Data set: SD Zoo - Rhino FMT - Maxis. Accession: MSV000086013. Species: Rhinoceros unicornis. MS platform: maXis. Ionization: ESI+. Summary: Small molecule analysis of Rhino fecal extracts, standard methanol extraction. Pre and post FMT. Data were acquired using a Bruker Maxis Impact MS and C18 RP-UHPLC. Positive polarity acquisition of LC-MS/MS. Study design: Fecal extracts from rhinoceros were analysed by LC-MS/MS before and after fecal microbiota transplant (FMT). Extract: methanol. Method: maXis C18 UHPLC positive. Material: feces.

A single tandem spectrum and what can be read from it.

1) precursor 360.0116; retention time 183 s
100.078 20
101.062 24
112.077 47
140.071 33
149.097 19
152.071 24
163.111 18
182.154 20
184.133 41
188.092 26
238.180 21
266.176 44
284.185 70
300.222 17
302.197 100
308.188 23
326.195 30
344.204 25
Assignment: Small ions: 100.078 C5H10NO+. Formula: undetermined. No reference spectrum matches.
